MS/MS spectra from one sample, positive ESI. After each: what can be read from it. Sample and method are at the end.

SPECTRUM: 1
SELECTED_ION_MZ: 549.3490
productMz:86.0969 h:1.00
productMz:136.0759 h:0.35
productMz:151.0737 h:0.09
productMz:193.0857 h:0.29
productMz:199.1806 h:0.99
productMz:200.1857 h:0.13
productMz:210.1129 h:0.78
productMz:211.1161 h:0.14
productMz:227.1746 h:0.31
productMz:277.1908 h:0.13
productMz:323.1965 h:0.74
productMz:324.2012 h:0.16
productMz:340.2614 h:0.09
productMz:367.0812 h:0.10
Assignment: Fragments with one fitting formula: 136.0759 C8H10NO+, 86.0969 C5H12N+. Possible markers: 136.0759 (tyrosine immonium), 86.0969 (leucine or isoleucine immonium). No formula scored well. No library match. Retention 211 s.

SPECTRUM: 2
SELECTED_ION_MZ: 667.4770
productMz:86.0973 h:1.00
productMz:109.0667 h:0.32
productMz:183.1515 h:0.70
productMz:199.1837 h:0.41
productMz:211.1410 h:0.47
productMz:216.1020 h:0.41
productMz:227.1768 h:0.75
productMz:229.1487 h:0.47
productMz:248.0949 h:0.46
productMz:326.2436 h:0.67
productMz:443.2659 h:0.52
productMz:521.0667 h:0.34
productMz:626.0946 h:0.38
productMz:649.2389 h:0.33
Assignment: Fragments with one fitting formula: 86.0973 C5H12N+. Possible markers: 86.0973 (leucine or isoleucine immonium). No formula scored well. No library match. Retention 212 s.

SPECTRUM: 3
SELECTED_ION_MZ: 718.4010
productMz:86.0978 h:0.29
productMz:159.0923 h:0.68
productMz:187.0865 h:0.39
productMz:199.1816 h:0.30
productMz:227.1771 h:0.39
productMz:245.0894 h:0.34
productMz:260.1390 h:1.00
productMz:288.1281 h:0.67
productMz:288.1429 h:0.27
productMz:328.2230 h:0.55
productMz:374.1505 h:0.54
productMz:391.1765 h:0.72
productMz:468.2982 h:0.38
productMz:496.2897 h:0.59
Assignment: Fragments with one fitting formula: 159.0923 C10H11N2+. Possible markers: 159.0923 (tryptophan immonium). No formula scored well. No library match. Retention 211 s.

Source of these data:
Organism: Lecanicillium psalliotae
Mass spectrometer: Xevo TQ MS
Sample metadata: medium: oats; strain: H35
Project: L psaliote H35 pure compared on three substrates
